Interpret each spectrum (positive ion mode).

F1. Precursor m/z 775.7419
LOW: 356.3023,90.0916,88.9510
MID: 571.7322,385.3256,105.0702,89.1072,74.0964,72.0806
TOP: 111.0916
By mass alone: 111.0916 C6H11N2+, 89.1072 C4H13N2+, 74.0964 C4H12N+, 72.0806 C4H10N+. Elutes at 17.3 min.

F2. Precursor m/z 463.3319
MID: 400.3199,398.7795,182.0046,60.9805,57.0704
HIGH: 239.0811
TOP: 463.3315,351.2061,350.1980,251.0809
[M+H]+ of C30H42N2O2; a weak lead is 1,4-bis(octylamino)anthracene-9,10-dione, CCCCCCCCNc1ccc(NCCCCCCCC)c2c1C(=O)c1ccccc1C2=O or something close to it. Class: Anthracenes. Confidence 0.52. Elutes at 17.3 min.
Peak assignments: 463.3315: C30H43N2O2+ (precursor) | 351.2061: C22H27N2O2+ (C8H16 lost) | 350.1980: C22H26N2O2+• | 251.0809: C15H11N2O2+ | 239.0811: C14H11N2O2+ | 57.0704: C4H9+
Ranked candidates for C30H42N2O2 [M+H]+: 1,4-bis(octylamino)anthracene-9,10-dione, CCCCCCCCNc1ccc(NCCCCCCCC)c2c1C(=O)c1ccccc1C2=O (0.26) | 1,4-bis(2-ethylhexylamino)anthracene-9,10-dione, CCCCC(CC)CNc1ccc(NCC(CC)CCCC)c2c1C(=O)c1ccccc1C2=O (0.26) | none of these (0.48)

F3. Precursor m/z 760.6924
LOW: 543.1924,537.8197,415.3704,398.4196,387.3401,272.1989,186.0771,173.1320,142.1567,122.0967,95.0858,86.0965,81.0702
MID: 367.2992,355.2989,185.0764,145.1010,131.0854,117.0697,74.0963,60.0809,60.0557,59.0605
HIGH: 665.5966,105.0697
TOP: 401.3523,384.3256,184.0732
By mass alone: 145.1010 C11H13+, 131.0854 C10H11+, 117.0697 C9H9+, 105.0697 C8H9+, 74.0963 C4H12N+, 60.0809 C3H10N+, 59.0605 C2H7N2+. Elutes at 17.7 min.

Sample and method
Organism: Homo sapiens
Acquired on: Thermo Q Exactive Orbitrap
Preparation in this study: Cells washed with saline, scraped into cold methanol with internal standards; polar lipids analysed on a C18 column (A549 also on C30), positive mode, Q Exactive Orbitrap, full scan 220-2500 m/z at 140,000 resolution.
Treatment: 13C3 serine tracer
Time: 24 hours
Strain: A549
Method: reversed phase C30, positive mode
Material: lung cancer cells
Genotype: wild type
Title: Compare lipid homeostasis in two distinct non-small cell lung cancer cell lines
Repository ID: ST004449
